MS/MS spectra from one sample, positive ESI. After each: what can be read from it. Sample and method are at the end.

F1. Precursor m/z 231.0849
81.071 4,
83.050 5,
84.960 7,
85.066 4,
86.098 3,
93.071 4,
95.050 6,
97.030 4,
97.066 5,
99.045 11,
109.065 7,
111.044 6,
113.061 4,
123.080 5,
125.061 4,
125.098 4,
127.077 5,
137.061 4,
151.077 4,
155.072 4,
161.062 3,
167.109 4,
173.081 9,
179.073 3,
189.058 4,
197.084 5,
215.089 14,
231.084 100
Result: By mass alone: 111.044 C6H7O2+, 109.065 C7H9O+, 99.045 C5H7O2+, 95.050 C6H7O+. Eluted at 36 s.

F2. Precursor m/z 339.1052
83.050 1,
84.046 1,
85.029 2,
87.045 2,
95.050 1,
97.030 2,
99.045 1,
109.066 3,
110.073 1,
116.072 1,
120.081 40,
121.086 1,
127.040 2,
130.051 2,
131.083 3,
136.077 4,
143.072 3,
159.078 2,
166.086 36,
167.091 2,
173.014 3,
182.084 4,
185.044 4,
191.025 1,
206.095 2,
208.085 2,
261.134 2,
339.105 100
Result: By mass alone: 120.081 C8H10N+, 109.066 C7H9O+. Possible markers: 120.081 (phenylalanine immonium). Eluted at 35 s.

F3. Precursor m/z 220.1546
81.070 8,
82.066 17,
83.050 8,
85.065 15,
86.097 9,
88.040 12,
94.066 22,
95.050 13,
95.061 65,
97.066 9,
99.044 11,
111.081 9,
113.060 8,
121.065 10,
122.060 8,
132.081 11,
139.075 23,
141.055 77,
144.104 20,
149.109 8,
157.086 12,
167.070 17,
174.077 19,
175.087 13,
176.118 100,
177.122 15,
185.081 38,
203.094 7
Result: Ion formula probably C10H22NO4+. This ion alone may not settle the call. Much of the strong signal is not assigned to this ion. Eluted at 35 s.

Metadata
Source given for the study: environmental samples
Instrument: Q-Exactive
Preparation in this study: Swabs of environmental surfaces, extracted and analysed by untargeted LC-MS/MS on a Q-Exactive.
Setting: human habitat
Material: environmental swab
Title: MS Human Habitat Group 2
Accession: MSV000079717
